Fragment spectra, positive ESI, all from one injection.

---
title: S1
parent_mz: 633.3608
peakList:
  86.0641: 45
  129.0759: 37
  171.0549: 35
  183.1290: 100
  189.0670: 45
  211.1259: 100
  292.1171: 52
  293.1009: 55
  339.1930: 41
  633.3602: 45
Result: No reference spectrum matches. No confident formula. Elutes at 2.9 min.

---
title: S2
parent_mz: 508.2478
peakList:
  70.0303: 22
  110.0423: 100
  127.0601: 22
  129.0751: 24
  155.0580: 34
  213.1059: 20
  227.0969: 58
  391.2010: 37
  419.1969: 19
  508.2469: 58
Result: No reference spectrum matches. No confident formula. Elutes at 2.2 min.

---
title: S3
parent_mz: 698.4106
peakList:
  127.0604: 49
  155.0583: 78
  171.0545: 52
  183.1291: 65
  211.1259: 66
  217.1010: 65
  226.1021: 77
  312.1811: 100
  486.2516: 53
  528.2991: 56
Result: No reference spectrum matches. No confident formula. Elutes at 2.7 min.

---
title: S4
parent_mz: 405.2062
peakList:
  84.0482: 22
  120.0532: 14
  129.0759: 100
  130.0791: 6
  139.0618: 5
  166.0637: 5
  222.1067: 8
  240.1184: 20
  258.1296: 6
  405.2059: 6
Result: Probably not a sample metabolite as such: magnesium adduct ion, MgC14H34N2O8Na+. Elutes at 2.2 min.

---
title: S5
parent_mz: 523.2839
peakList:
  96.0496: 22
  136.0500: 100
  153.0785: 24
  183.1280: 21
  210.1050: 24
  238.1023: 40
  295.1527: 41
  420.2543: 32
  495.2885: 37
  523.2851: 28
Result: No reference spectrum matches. No confident formula. Mass differences fit CO to 495.2885. By mass alone: 136.0500 C6H6N3O+. Elutes at 2.1 min.

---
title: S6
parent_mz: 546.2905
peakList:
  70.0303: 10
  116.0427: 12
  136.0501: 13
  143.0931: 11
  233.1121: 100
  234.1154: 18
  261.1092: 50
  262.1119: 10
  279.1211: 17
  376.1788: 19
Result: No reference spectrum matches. No confident formula. By mass alone: 143.0931 C5H11N4O+, 136.0501 C6H6N3O+. Elutes at 2.7 min.

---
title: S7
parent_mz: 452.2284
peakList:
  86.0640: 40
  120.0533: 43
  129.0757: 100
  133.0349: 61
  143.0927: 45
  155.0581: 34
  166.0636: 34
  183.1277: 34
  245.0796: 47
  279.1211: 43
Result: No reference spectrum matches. No confident formula. By mass alone: 143.0927 C5H11N4O+. Elutes at 2.5 min.

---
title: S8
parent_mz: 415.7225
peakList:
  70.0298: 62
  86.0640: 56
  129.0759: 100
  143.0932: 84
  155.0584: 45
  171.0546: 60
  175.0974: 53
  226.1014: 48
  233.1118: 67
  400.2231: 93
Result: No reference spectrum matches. No confident formula. By mass alone: 143.0932 C5H11N4O+. Elutes at 2.4 min.

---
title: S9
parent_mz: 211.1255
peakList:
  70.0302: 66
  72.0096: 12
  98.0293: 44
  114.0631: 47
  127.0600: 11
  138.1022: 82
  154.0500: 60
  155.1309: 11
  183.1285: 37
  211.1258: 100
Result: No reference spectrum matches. No confident formula. Elutes at 2.7 min.

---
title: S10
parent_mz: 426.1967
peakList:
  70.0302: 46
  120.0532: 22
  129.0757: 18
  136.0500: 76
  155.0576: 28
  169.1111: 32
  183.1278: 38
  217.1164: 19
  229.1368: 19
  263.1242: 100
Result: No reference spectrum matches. No confident formula. By mass alone: 136.0500 C6H6N3O+. Elutes at 2.9 min.

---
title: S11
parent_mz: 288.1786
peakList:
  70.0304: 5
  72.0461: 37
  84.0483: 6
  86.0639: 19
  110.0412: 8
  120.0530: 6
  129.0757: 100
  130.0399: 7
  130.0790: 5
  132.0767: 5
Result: Probably not a sample metabolite as such: magnesium adduct ion, MgC13H28O5+. Elutes at 2.3 min.

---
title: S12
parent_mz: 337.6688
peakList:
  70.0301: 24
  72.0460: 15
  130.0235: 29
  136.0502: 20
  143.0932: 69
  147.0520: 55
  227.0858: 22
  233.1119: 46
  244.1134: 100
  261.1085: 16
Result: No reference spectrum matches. No confident formula. By mass alone: 136.0502 C6H6N3O+. Elutes at 2.5 min.

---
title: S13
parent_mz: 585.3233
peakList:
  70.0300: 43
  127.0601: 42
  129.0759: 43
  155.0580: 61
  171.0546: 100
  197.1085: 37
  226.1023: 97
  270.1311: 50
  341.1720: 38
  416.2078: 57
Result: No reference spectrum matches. No confident formula. Elutes at 2.6 min.

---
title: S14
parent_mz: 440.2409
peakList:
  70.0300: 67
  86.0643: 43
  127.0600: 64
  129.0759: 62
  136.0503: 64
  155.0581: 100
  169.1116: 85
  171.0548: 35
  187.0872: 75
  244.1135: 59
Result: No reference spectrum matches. No confident formula. Elutes at 2.3 min.

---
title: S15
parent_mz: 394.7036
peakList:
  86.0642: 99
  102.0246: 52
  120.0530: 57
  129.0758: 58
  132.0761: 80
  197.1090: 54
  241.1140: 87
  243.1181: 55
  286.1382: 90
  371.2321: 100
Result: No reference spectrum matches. No confident formula. Elutes at 2.6 min.

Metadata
Source: Staphylococcus sp.
Acquired on: impact HD
Sample: setting: human skin isolate; material: culture extract of skin isolate; medium: TSB; extract: SPE HLB, 100% MeOH elution
Data set: Human Skin Microbiome Isolates
